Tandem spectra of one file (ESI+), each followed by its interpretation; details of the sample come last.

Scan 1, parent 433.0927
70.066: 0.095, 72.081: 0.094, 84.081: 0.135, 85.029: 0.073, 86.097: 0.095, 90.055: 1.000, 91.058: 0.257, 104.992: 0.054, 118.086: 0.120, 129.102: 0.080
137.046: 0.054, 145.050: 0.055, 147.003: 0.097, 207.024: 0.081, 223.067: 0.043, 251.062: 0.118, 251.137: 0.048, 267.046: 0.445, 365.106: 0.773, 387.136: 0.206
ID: Low-mass fragments fit 145.050 C6H9O4+, 137.046 C5H5N4O+, 129.102 C6H13N2O+, 118.086 C5H12NO2+, 90.055 C3H8NO2+, 86.097 C5H12N+, 85.029 C4H5O2+, 84.081 C5H10N+, 72.081 C4H10N+, 70.066 C4H8N+. No confident formula. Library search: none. Elutes at 0.6 min.

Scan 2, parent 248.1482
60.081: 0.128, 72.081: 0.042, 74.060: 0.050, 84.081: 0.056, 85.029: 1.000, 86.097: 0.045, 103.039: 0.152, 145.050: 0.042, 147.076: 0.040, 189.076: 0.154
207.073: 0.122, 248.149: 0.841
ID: Neutral losses: C3H9N to 189.076. Low-mass fragments fit 103.039 C4H7O3+, 85.029 C4H5O2+, 84.081 C5H10N+, 60.081 C3H10N+. Often a marker: 85.029 (the acylcarnitine marker); isomers are possible. No confident formula. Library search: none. Elutes at 0.7 min.

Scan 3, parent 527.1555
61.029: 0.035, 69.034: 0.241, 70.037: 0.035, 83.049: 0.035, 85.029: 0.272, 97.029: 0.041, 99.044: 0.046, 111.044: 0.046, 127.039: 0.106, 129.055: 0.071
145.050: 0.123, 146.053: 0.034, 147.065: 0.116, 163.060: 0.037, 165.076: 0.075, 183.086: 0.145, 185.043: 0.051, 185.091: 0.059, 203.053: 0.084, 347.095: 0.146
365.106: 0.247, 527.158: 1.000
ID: Low-mass fragments fit 165.076 C6H13O5+, 163.060 C6H11O5+, 147.065 C6H11O4+, 145.050 C6H9O4+, 129.055 C6H9O3+, 127.039 C6H7O3+, 111.044 C6H7O2+, 99.044 C5H7O2+, 97.029 C5H5O2+, 85.029 C4H5O2+, 83.049 C5H7O+, 69.034 C4H5O+, 61.029 C2H5O2+. No confident formula. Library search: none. Elutes at 0.7 min.

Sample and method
MS platform: Q Exactive
This injection: material: Burger; method: reverse phase C18, positive ESI, Q Exactive; extract: methanol-water 1:1
Project: Burger ingredients common human diet
